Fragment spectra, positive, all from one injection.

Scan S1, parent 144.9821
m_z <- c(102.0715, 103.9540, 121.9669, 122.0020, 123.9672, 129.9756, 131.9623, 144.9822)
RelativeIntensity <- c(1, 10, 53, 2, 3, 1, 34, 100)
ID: Ion formula probably C5H2N2NaS+. This scan alone may not settle the call. RT 581 s.

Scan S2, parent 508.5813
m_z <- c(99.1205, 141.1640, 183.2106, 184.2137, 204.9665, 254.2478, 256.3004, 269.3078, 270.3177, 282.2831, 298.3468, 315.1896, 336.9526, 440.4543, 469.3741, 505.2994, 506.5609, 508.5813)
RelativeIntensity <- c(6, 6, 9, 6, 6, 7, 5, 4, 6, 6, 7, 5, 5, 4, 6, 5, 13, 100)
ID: Ion formula probably C35H74N+. RT 581 s.

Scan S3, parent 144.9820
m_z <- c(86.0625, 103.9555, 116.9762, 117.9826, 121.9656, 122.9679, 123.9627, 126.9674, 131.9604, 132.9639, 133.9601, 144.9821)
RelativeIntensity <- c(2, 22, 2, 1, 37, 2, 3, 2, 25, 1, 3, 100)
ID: Ion formula probably C5H2N2NaS+. This scan alone may not settle the call. RT 582 s.

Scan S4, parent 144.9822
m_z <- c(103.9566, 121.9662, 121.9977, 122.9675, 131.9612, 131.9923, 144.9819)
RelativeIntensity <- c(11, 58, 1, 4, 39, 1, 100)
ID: Reads as inorganic or metal-containing ion. RT 583 s.

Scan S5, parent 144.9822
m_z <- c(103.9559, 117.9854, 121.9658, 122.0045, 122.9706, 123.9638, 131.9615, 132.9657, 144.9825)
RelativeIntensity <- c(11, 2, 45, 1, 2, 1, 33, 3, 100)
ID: Reads as inorganic or metal-containing ion. RT 585 s.

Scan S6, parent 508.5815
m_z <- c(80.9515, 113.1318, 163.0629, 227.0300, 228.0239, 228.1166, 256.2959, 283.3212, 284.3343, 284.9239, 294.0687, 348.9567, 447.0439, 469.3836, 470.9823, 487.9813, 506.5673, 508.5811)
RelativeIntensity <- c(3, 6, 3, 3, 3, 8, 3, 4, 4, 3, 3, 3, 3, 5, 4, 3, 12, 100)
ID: Ion formula probably C35H74N+. RT 588 s.

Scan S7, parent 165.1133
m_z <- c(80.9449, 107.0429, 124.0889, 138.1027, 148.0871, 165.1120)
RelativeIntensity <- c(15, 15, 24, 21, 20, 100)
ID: Composition C8H13N4+; not identified further. RT 589 s.

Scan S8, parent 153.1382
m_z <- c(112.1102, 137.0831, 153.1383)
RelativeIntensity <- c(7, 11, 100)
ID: Ion formula probably C9H17N2+. This scan alone may not settle the call. RT 592 s.

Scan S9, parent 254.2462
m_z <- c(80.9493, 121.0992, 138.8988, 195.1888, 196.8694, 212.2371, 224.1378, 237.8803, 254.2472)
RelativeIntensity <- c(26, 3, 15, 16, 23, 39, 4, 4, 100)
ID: Ion formula probably C16H32NO+. This scan alone may not settle the call. RT 594 s.

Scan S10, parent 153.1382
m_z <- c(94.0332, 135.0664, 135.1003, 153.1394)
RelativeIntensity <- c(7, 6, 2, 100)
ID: Composition C9H17N2+; not identified further. This scan alone may not settle the call. RT 595 s.

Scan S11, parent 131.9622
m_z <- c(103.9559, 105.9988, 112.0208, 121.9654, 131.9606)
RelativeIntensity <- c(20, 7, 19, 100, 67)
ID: Reads as inorganic or metal-containing ion. This scan alone may not settle the call. RT 595 s.

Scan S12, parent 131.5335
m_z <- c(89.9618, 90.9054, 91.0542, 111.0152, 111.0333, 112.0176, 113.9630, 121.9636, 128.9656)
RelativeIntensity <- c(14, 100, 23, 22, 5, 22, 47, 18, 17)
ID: Reads as inorganic or metal-containing ion. This scan alone may not settle the call. RT 600 s.

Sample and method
Sample origin: Homo sapiens
Acquired on: maXis
Preparation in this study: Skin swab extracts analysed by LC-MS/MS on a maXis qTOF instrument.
Sample metadata: material: skin swab extract
Dataset: skin swabs
